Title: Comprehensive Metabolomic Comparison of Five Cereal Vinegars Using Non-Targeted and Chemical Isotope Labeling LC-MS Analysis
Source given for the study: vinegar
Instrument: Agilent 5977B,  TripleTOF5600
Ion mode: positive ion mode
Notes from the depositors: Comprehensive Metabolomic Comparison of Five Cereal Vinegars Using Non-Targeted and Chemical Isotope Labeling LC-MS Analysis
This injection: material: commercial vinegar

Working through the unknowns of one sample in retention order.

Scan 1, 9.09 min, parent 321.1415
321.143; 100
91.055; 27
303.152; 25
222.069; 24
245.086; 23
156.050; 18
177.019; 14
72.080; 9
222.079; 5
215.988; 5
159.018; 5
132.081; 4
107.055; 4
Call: The ion is C14H22N2NaO5+. Another ion of the same compound would help confirm this.

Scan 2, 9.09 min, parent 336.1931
143.119; 100 [C7H15N2O+]
72.083; 68
120.081; 36 [C8H10N+]
171.110; 24
166.087; 14 [C9H12NO2+]
103.052; 9
55.057; 7
265.148; 7
100.079; 6
159.011; 5
57.059; 5
190.078; 5
223.079; 4
86.100; 4
146.893; 1
136.076; 1
Call: Likely formula C17H25N3O4 ([M+H]+, ion C17H26N3O4+). Class: Polypeptides. This scan alone may not settle the call. Confidence 0.89.
Candidates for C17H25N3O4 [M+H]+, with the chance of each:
0.19 Ala-Val-Phe, CC(N)C(=O)NC(C(=O)NC(Cc1ccccc1)C(=O)O)C(C)C
0.17 Val-Ala-Phe, CC(NC(=O)C(N)C(C)C)C(=O)NC(Cc1ccccc1)C(=O)O
0.64 none of these

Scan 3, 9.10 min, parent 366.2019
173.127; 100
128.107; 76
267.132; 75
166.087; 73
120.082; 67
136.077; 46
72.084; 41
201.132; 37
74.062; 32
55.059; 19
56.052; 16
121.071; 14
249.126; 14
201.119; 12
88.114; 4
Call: The ion is C18H28N3O5+. This scan alone may not settle the call.

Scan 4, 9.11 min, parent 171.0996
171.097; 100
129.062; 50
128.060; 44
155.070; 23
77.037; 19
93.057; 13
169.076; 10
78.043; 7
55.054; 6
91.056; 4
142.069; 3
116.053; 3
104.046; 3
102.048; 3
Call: The ion is C12H12N+. What was isolated is the M+1 isotope of that ion.

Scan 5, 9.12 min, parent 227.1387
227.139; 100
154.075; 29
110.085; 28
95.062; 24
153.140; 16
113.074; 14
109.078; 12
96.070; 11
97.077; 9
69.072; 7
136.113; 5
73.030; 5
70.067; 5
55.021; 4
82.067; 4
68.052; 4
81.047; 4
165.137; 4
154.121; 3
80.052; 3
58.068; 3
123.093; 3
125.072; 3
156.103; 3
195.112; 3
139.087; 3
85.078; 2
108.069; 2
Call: Ion formula probably C11H19N2O3+. The call may need more than this one scan.

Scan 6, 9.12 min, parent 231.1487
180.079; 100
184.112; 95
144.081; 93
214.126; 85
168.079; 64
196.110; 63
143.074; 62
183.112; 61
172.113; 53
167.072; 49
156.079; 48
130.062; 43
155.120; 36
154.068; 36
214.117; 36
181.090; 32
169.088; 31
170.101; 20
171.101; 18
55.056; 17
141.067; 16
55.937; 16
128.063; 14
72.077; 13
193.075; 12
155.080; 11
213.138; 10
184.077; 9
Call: Low-mass fragments fit 172.113 C12H14N+, 144.081 C10H10N+.

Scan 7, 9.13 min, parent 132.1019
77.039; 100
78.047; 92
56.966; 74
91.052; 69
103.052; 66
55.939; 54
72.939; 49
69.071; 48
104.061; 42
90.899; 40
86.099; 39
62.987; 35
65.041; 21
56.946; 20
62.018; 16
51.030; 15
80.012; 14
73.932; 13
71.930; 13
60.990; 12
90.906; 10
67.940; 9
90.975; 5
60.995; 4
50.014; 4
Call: The ion is C6H14NO2+. Much of the strong signal is not assigned to this ion.

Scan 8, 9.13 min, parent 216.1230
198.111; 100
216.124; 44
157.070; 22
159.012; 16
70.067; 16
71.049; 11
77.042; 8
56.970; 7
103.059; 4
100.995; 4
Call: Ion formula probably C10H18NO4+. Another ion of the same compound would help confirm this.

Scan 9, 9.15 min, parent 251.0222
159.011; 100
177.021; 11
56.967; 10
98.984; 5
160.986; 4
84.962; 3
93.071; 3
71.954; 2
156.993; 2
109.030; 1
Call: Formula candidates: C10H8N2O4P+, score 0.25; C8H11O7S+, score 0.12.

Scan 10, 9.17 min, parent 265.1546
248.130; 100 [C14H18NO3+]
206.083; 77 [C11H12NO3+]
194.085; 43
265.153; 35 [C14H21N2O3+ precursor]
159.010; 22
194.077; 11
150.060; 10
177.075; 10
77.042; 8
164.069; 6
122.065; 5
91.056; 5
84.959; 4
67.056; 4
117.056; 3
98.975; 3
72.084; 3
121.065; 3
247.149; 3
79.054; 1
Call: Likely formula C14H20N2O3 ([M+H]+, ion C14H21N2O3+). Confidence 0.80.

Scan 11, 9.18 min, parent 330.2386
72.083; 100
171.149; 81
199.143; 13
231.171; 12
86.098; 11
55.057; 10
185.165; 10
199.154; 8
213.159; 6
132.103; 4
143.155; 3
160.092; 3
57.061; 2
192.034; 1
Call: The ion is C16H32N3O4+.

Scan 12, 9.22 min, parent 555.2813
279.170; 100 [C15H23N2O3+]
86.099; 33
166.087; 11 [C9H12NO2+]
120.082; 6 [C8H10N+]
149.023; 2
261.161; 2
69.072; 2
277.108; 2
233.171; 2
345.979; 1
Call: Ion formula probably C29H39N4O7+. Confidence 0.52.

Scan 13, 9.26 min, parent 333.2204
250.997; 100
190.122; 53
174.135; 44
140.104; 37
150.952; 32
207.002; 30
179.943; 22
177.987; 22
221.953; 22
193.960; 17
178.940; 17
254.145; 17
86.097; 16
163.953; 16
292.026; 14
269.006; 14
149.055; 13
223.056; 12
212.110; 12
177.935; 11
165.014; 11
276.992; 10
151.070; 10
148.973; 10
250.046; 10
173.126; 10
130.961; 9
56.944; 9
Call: Low-mass fragments fit 86.097 C5H12N+. Commonly read as 86.097 (leucine or isoleucine immonium), though other structures fit.

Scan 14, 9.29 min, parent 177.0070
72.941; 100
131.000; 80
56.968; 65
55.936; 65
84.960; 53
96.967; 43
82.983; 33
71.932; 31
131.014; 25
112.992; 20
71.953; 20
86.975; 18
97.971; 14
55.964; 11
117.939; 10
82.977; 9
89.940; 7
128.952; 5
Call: Reads as inorganic or metal-containing ion. Confidence 0.80.

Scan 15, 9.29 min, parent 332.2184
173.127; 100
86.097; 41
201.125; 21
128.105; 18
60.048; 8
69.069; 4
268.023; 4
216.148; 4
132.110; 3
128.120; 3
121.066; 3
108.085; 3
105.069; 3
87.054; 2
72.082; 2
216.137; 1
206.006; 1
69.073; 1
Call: Ion formula probably C15H30N3O5+. The call may need more than this one scan. Much of the strong signal is not assigned to this ion.

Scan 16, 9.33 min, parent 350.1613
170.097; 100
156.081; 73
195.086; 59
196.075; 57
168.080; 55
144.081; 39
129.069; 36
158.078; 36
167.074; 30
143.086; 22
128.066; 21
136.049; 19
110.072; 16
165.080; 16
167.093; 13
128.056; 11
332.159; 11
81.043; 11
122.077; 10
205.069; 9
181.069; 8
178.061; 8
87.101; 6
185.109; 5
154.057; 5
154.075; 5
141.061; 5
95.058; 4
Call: Losses from the precursor: C6H12O6 to 170.097. Low-mass fragments fit 170.097 C12H12N+, 156.081 C11H10N+, 144.081 C10H10N+, 143.086 C11H11+.

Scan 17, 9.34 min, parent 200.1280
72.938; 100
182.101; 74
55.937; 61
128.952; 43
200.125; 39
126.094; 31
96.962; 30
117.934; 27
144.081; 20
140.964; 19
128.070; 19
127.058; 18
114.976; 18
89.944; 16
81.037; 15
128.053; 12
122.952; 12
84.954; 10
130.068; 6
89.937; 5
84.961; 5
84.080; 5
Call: Ion formula probably C10H18NO3+. Much of the strong signal is not assigned to this ion.

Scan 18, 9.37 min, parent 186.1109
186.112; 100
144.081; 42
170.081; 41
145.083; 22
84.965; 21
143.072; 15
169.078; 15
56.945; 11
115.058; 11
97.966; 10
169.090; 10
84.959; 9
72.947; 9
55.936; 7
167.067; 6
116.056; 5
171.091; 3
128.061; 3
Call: Ion formula probably C12H13N2+. What was isolated is the M+1 isotope of that ion.

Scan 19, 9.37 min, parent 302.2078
143.119; 100 [C7H15N2O+]
86.098; 61
132.103; 14 [C6H14NO2+]
75.056; 9 [C2H7N2O+]
235.056; 7
69.071; 5
171.118; 5 [C13H15+]
256.104; 5
171.111; 5
202.103; 3
196.877; 3
157.140; 3
256.160; 3
68.050; 2
84.964; 1
Call: Ion formula probably C14H28N3O4+. The call may need more than this one scan. Confidence 0.69.
Candidates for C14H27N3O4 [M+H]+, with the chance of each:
0.11 Ala-Leu-Val, CC(C)CC(NC(=O)C(C)N)C(=O)NC(C(=O)O)C(C)C
0.06 Ala-Ile-Val, CCC(C)C(NC(=O)C(C)N)C(=O)NC(C(=O)O)C(C)C
0.83 none of these
